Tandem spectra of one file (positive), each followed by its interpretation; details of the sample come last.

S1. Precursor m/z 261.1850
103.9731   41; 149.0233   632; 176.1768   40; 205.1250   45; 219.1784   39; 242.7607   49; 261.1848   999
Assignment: Tentative composition C17H25O2+. This spectrum alone may not be enough to confirm it. It comes off at 12 s.

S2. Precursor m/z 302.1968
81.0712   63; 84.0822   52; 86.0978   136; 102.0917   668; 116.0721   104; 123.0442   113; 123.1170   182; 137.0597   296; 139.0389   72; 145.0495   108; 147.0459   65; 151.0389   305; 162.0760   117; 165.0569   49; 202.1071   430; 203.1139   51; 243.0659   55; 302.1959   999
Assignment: Tentative composition C15H28NO5+. It comes off at 36 s.
Candidates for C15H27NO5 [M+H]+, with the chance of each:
  CC1(C)CC(O)CC(C)(C)N1CCOC(=O)CCC(=O)O (0.41)
  CC1(C)CC(OC(=O)CCC(=O)O)CC(C)(C)N1CCO (0.08)
  other (0.51)
Assigned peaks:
  102.0917 C5H12NO+
  123.0442 C7H7O2+
  123.1170 C9H15+
  137.0597 C8H9O2+
  139.0389 C7H7O3+
  145.0495 C6H9O4+
  151.0389 C8H7O3+
  162.0760 C6H12NO4+
  202.1071 C9H16NO4+
  302.1959 C15H28NO5+ (precursor)

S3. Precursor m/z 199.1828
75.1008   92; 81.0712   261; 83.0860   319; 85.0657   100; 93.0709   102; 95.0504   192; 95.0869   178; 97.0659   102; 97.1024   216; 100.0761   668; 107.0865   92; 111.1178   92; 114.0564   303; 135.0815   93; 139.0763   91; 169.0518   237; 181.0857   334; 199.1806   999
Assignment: Small ions: 100.0761 C5H10NO+, 85.0657 C5H9O+, 83.0860 C6H11+. Formula: undetermined. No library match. It comes off at 13 s.

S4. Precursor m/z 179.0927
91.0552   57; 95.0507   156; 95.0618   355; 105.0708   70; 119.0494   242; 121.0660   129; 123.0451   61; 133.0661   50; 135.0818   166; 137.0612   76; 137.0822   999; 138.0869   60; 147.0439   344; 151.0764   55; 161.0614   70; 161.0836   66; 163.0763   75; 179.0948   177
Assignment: Ion formula C8H11N4O+; adduct and structure open. A better scan would help confirm this. It comes off at 19 s.

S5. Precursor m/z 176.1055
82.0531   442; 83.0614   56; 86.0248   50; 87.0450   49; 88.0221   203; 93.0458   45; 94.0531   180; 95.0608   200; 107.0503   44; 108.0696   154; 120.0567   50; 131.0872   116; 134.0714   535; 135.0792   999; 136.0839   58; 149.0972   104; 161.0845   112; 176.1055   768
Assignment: Tentative composition C9H15NNaO+. Another ion of the same compound would help confirm this. It comes off at 10 s.

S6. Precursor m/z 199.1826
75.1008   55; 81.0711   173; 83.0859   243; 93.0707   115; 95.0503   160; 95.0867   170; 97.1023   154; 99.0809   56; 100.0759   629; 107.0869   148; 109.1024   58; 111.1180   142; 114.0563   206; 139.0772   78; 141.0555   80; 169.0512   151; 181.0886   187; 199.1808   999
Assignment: Small ions: 100.0759 C5H10NO+, 99.0809 C6H11O+, 83.0859 C6H11+. Formula: undetermined. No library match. It comes off at 24 s.

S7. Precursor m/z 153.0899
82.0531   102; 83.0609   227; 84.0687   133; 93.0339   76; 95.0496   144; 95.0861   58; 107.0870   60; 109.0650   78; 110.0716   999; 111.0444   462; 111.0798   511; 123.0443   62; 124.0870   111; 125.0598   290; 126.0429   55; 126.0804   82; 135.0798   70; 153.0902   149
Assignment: Tentative composition C9H13O2+. It comes off at 5 s.

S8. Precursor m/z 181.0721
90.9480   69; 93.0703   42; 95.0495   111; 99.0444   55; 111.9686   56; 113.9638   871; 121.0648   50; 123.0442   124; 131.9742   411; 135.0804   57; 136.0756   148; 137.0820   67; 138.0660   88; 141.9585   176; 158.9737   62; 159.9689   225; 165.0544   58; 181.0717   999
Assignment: Ion formula C7H9N4O2+; adduct and structure open. Much of the strong signal is not assigned to this ion. It comes off at 34 s.

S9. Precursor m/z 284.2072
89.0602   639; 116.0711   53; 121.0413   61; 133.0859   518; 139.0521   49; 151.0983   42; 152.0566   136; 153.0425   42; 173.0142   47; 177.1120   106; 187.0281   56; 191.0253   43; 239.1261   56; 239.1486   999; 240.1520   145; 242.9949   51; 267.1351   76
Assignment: Tentative composition C12H30NO6+. This spectrum alone may not be enough to confirm it. It comes off at 33 s.
Assigned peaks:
  89.0602 C4H9O2+
  133.0859 C6H13O3+
  239.1486 C10H23O6+ (C2H7N lost)

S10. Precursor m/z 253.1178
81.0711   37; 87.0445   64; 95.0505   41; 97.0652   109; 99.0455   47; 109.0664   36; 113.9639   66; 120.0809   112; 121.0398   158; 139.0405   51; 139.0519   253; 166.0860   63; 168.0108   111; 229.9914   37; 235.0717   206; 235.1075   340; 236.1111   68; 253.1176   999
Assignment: Ion formula C12H17N2O4+; adduct and structure open. A better scan would help confirm this. It comes off at 35 s.

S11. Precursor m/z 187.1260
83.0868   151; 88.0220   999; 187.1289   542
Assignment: Candidate ion formulas, none certain: C9H19N2S+ 0.59. Top candidate: [M+H]+ of C9H18N2S. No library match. It comes off at 26 s.

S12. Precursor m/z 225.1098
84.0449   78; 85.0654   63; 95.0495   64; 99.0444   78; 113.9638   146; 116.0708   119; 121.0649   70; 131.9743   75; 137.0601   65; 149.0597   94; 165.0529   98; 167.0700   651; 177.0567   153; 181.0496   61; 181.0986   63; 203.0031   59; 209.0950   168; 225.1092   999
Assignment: Tentative composition C10H18NaO4+. It comes off at 34 s.

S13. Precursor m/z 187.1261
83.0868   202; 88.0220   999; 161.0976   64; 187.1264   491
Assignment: Tentatively 3-cyclohexyl-1,1-dimethylthiourea, CN(C)C(=S)NC1CCCCC1 (C9H18N2S, [M+H]+). It comes off at 15 s.
Candidates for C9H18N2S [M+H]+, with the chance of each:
  3-cyclohexyl-1,1-dimethylthiourea, CN(C)C(=S)NC1CCCCC1 (0.65)
  other (0.35)
Assigned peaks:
  88.0220 C3H6NS+ (C6H13N lost)
  187.1264 C9H19N2S+ (precursor)

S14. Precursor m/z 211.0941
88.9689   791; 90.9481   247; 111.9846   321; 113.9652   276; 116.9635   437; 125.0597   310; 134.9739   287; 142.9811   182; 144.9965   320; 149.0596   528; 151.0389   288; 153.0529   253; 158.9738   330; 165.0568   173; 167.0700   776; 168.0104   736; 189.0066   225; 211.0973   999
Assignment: Formula: undetermined. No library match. It comes off at 35 s.

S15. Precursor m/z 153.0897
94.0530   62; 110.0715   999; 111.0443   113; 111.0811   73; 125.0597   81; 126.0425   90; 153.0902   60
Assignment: Likely formula C9H12O2 ([M+H]+, ion C9H13O2+). It comes off at 21 s.

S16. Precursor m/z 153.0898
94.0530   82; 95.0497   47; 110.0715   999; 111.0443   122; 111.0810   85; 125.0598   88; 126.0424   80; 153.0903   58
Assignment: Likely formula C9H12O2 ([M+H]+, ion C9H13O2+). It comes off at 27 s.

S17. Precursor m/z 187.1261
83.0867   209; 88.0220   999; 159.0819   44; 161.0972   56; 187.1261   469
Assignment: Likely formula C9H18N2S ([M+H]+, ion C9H19N2S+). It comes off at 20 s.
Candidates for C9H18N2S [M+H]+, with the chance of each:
  3-cyclohexyl-1,1-dimethylthiourea, CN(C)C(=S)NC1CCCCC1 (0.28)
  3-butyl-2,3,6,7-tetrahydro-1,4-thiazepin-5-amine, CCCCC1CSCCC(N)=N1 (0.04)
  other (0.68)
Assigned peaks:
  88.0220 C3H6NS+ (C6H13N lost)
  187.1261 C9H19N2S+ (precursor)

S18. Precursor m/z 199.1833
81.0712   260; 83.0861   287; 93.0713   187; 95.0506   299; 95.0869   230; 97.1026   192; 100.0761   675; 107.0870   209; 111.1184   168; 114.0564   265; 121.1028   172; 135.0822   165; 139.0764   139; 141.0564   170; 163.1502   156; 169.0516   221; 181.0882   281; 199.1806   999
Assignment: Formula: undetermined. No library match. It comes off at 8 s.

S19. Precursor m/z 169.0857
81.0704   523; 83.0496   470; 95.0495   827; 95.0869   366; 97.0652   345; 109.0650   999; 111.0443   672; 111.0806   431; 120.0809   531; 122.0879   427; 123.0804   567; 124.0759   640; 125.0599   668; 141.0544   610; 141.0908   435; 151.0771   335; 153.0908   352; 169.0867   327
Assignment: Neutral losses: CO to 141.0908, C2H4 to 141.0544, C2H4O2 to 109.0650. Small ions: 125.0599 C7H9O2+, 124.0759 C7H10NO+, 120.0809 C8H10N+, 111.0806 C7H11O+, 111.0443 C6H7O2+, 109.0650 C7H9O+, 97.0652 C6H9O+, 95.0495 C6H7O+, 83.0496 C5H7O+, 81.0704 C6H9+. Formula: undetermined. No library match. It comes off at 32 s.

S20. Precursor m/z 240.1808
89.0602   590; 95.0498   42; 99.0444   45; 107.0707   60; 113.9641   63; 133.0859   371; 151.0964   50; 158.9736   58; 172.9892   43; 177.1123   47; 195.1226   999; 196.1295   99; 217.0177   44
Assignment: Likely 3,6,9,12-Tetraoxatetradecan-1-ol, CCOCCOCCOCCOCCO (C10H22O5, [M+NH4]+). Likely class: Organooxygen compounds. It comes off at 33 s.
Candidates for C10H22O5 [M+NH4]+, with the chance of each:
  3,6,9,12-Tetraoxatetradecan-1-ol, CCOCCOCCOCCOCCO (0.71)
  other (0.29)
Assigned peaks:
  89.0602 C4H9O2+
  95.0498 C6H7O+
  99.0444 C5H7O2+
  107.0707 C4H11O3+ (*OCCOCCO)
  151.0964 C6H15O4+ (*OCCOCCOCCO)
  177.1123 C8H17O4+ (C2H9NO lost)
  195.1226 C8H19O5+ (C2H7N lost)

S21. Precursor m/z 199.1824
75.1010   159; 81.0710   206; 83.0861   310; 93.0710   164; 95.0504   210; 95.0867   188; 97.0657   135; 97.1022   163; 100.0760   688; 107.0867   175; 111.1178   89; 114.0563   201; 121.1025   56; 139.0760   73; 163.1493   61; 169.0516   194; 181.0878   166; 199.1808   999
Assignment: Small ions: 100.0760 C5H10NO+, 97.0657 C6H9O+, 83.0861 C6H11+. Formula: undetermined. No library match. It comes off at 29 s.

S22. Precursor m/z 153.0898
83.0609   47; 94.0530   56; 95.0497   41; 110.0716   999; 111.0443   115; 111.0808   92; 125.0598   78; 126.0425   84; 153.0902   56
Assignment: Likely formula C9H12O2 ([M+H]+, ion C9H13O2+). It comes off at 16 s.

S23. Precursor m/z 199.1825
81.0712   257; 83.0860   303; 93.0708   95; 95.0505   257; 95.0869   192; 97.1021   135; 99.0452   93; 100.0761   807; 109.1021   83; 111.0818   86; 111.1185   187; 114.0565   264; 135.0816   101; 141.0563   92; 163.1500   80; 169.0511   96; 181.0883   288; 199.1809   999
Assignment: Small ions: 109.1021 C8H13+, 100.0761 C5H10NO+, 83.0860 C6H11+. Formula: undetermined. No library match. It comes off at 19 s.

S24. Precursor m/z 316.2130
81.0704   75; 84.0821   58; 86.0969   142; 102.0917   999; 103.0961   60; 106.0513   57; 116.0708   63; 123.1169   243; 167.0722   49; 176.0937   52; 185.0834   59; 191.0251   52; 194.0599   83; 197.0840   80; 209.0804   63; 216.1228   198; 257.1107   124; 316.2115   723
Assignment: [M+H]+ of C16H29NO5; a weak lead is COC(=O)CCC(=O)OCCN1C(C)(C)CC(O)CC1(C)C or something close to it. A better scan would help confirm this. It comes off at 35 s.
Candidates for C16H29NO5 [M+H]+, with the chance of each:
  COC(=O)CCC(=O)OCCN1C(C)(C)CC(O)CC1(C)C (0.36)
  C=C(CC(=O)OC)OOCCN1C(C)(C)CC(O)CC1(C)C (0.04)
  other (0.60)
Assigned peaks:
  81.0704 C6H9+
  86.0969 C5H12N+
  102.0917 C5H12NO+
  116.0708 C5H10NO2+
  123.1169 C9H15+
  216.1228 C10H18NO4+
  316.2115 C16H30NO5+ (precursor)

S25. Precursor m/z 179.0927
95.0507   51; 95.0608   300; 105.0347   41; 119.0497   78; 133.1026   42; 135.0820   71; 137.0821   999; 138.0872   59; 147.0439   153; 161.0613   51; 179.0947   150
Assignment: Likely formula C8H10N4O ([M+H]+, ion C8H11N4O+). A better scan would help confirm this. It comes off at 14 s.
Assigned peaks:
  95.0608 C5H7N2+ (C3H4N2O lost)
  137.0821 C6H9N4+ (C2H2O lost)
  179.0947 C8H11N4O+ (precursor)

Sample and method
Source given for the study: environmental samples
Mass spectrometer: Q-Exactive
Preparation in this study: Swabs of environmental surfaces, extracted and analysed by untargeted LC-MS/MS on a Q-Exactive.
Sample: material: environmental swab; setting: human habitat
Data set: MS Human Habitat Group 2
